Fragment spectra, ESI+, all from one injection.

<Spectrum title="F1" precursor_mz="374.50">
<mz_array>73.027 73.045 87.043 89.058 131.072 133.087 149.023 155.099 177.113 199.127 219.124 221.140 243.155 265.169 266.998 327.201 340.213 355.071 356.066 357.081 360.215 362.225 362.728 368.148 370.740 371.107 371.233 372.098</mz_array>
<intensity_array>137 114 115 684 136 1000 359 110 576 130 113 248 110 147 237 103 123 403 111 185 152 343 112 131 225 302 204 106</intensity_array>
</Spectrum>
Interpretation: Reads as siloxane background ion. This scan alone may not settle the call. It comes off at 554 s.

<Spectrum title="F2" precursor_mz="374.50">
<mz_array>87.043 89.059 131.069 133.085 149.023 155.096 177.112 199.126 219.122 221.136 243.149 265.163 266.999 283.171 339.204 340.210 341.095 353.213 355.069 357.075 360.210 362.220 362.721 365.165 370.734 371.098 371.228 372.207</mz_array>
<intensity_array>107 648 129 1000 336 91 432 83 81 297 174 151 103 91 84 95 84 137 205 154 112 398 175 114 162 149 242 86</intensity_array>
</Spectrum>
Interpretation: Reads as siloxane background ion. This scan alone may not settle the call. It comes off at 552 s.

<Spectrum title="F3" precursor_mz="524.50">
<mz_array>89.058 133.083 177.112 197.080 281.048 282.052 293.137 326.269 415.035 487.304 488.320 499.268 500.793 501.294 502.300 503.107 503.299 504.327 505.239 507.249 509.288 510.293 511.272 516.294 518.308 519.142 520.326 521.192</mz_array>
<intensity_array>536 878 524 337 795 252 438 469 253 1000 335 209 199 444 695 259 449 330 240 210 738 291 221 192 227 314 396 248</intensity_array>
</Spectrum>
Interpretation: Reads as siloxane background ion. This scan alone may not settle the call. It comes off at 554 s.

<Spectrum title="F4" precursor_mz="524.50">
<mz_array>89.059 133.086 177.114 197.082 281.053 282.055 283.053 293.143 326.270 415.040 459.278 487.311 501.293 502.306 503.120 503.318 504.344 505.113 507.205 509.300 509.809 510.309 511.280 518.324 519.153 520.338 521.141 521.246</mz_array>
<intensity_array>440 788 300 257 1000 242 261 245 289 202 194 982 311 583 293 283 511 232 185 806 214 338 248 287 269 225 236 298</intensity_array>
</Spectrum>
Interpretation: Reads as siloxane background ion. This scan alone may not settle the call. It comes off at 557 s.

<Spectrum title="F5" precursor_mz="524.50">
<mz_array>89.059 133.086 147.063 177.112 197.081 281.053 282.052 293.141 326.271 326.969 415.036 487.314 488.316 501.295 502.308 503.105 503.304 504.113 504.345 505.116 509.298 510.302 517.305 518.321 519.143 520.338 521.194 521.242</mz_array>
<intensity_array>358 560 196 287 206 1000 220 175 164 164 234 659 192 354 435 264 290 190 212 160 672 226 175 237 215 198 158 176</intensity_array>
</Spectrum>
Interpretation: Reads as siloxane background ion. This scan alone may not settle the call. It comes off at 559 s.

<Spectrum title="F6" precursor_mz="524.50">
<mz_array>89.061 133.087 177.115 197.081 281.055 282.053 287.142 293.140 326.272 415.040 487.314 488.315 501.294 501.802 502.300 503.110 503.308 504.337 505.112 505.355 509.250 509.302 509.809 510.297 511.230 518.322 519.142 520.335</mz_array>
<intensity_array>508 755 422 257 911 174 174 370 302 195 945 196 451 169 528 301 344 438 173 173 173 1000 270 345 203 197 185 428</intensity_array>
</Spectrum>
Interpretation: Reads as siloxane background ion. This scan alone may not settle the call. It comes off at 556 s.

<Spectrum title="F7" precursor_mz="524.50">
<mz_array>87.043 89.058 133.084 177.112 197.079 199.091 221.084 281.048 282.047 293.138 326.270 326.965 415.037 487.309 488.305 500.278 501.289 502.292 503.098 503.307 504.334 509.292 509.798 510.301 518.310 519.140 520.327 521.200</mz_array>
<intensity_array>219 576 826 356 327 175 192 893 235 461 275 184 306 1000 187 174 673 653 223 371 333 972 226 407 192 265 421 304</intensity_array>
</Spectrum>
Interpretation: Reads as siloxane background ion. This scan alone may not settle the call. It comes off at 555 s.

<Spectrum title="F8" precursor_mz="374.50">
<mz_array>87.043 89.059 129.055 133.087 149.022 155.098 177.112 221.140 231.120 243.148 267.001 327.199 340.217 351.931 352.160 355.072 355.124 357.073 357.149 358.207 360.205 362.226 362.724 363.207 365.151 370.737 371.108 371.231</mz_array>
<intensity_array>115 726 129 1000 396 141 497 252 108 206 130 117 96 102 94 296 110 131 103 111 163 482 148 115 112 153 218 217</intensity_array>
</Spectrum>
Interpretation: Reads as siloxane background ion. This scan alone may not settle the call. It comes off at 555 s.

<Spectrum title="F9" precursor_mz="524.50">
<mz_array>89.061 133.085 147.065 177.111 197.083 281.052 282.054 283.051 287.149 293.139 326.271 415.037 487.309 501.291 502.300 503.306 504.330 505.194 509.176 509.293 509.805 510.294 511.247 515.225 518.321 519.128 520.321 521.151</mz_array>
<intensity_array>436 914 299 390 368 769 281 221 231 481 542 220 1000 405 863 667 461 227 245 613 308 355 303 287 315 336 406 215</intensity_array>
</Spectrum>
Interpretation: Reads as siloxane background ion. This scan alone may not settle the call. It comes off at 552 s.

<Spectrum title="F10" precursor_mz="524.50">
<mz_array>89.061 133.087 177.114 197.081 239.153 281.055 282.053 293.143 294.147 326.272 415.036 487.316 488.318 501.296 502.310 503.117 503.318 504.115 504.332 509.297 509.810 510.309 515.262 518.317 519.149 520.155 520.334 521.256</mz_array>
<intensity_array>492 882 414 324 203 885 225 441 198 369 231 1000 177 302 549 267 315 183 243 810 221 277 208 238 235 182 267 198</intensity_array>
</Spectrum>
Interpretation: Reads as siloxane background ion. This scan alone may not settle the call. It comes off at 554 s.

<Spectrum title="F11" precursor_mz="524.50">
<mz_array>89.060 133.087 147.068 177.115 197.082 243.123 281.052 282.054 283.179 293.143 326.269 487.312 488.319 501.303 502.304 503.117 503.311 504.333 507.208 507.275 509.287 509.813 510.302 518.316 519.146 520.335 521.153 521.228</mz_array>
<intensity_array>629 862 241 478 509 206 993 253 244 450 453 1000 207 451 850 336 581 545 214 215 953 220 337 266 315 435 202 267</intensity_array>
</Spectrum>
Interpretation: Reads as siloxane background ion. This scan alone may not settle the call. It comes off at 553 s.

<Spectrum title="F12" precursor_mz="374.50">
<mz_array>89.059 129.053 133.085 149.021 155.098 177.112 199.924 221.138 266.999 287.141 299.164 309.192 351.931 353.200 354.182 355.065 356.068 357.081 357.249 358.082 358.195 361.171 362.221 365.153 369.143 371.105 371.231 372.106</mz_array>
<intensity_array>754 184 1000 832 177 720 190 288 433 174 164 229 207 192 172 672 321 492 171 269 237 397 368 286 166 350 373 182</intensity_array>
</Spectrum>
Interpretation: Reads as siloxane background ion. This scan alone may not settle the call. It comes off at 558 s.

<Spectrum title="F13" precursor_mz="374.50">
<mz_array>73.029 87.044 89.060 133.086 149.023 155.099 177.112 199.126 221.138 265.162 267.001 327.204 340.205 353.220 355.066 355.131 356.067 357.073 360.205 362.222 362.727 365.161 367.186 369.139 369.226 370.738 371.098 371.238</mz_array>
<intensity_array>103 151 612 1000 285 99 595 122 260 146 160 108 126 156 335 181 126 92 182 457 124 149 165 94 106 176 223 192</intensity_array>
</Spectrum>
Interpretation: Reads as siloxane background ion. This scan alone may not settle the call. It comes off at 554 s.

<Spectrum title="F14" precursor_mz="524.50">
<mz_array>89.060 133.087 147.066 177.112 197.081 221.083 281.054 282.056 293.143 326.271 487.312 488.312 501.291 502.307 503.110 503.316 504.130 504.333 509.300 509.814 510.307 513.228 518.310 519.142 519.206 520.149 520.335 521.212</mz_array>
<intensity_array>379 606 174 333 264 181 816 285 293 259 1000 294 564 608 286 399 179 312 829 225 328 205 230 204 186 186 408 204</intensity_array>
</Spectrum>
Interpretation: Reads as siloxane background ion. This scan alone may not settle the call. It comes off at 558 s.

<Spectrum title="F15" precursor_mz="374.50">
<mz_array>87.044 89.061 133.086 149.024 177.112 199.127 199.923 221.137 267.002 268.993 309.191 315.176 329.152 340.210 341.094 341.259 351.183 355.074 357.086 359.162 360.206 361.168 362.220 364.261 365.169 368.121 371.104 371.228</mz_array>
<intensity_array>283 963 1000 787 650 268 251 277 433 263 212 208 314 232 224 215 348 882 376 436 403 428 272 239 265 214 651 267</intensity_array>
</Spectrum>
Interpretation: Reads as siloxane background ion. This scan alone may not settle the call. It comes off at 558 s.

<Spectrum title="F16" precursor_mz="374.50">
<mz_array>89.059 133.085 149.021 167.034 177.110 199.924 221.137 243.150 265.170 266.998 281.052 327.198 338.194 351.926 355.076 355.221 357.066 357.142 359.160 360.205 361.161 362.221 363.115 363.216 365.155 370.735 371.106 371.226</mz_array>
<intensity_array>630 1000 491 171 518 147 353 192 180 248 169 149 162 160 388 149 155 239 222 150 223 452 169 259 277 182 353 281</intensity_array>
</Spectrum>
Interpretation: Reads as siloxane background ion. This scan alone may not settle the call. It comes off at 556 s.

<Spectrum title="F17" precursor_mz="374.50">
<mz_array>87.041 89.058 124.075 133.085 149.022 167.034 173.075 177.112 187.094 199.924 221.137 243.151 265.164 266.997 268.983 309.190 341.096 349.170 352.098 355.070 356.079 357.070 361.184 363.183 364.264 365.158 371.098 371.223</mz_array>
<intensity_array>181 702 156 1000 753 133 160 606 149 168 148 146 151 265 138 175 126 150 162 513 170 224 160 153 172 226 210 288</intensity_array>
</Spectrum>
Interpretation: Reads as siloxane background ion. This scan alone may not settle the call. It comes off at 557 s.

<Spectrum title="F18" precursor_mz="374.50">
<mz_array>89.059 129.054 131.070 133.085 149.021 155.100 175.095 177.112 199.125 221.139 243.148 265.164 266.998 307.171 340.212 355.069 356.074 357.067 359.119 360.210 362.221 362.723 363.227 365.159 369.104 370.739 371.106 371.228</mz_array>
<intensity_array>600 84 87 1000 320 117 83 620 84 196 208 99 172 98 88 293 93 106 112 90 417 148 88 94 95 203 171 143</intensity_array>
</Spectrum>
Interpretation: Reads as siloxane background ion. This scan alone may not settle the call. It comes off at 553 s.

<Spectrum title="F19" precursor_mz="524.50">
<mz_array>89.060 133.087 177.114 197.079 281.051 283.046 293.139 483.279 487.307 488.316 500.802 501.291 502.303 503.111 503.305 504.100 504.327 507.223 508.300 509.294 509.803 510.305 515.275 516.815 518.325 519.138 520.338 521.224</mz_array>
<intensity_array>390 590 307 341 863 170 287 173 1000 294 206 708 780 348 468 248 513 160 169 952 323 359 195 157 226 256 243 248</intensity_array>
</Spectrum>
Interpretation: Reads as siloxane background ion. This scan alone may not settle the call. It comes off at 556 s.

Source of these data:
Source: Homo sapiens
MS platform: TripleTOF 5600+
Material: serum
Clinical group: NASH without carcinoma
Method: SWATH positive mode
Title: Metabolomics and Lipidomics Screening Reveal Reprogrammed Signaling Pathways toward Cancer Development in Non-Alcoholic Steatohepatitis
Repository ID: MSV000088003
